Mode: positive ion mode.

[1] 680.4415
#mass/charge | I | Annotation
59.049 | 14.8 | C3H7O+
73.065 | 45.6 | C4H9O+
87.044 | 22.6 | C4H7O2+
89.060 | 100.0 | C4H9O2+
103.075 | 3.9 | 
107.070 | 2.8 | 
117.091 | 33.0 | C6H13O2+
130.086 | 3.4 | 
131.070 | 5.3 | C6H11O3+
133.086 | 65.4 | C6H13O3+
161.117 | 4.9 | C8H17O3+
175.096 | 4.2 | C8H15O4+
177.112 | 21.3 | C8H17O4+
184.074 | 2.6 | 
221.138 | 5.1 | C10H21O5+
663.416 | 3.2 | 
680.436 | 4.2 | precursor
ID: [M+NH4]+ of C30H62O15; best candidate, uncertain: CCOCCOCCOCCOCCOCCOCCOCCOCCOCCOCCOCCOCCOCCOCCO. Eluted at 232 s.
Ranked candidates for C30H62O15 [M+NH4]+: 0.66 CCOCCOCCOCCOCCOCCOCCOCCOCCOCCOCCOCCOCCOCCOCCO | 0.34 other

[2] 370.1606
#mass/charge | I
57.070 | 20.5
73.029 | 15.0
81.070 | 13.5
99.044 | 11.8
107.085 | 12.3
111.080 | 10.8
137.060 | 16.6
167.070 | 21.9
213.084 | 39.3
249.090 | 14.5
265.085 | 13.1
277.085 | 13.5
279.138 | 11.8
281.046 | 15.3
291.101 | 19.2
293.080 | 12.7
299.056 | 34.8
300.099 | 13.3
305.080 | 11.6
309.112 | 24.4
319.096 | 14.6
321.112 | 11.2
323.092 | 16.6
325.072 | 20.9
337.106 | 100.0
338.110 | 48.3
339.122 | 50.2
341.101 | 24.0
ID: By mass alone: 111.080 C7H11O+, 107.085 C8H11+, 99.044 C5H7O2+, 81.070 C6H9+, 73.029 C3H5O2+, 57.070 C4H9+. Eluted at 259 s.

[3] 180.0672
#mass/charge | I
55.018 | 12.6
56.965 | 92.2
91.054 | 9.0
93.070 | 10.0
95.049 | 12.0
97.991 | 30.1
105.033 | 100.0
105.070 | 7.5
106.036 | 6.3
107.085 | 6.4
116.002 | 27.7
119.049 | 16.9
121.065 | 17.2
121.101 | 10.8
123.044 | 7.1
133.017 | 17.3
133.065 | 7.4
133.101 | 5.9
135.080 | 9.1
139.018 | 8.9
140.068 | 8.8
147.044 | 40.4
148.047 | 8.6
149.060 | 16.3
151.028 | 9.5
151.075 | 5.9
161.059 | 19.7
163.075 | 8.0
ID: Probably not a sample metabolite as such: calcium adduct ion, CaC6H15NONa+. Eluted at 269 s.

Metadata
Source given for the study: built environment
Instrument: Q Exactive
Preparation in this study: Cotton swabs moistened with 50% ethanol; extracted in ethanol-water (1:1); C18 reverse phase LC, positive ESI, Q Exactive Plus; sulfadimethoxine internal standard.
Sample metadata: extract: 50% ethanol; method: C18 positive ESI Q Exactive Plus; material: cloth surface swab; setting: office building; surface location: floor_addIfOfficeOrLab
Study: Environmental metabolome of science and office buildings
Keywords: built environment
MassIVE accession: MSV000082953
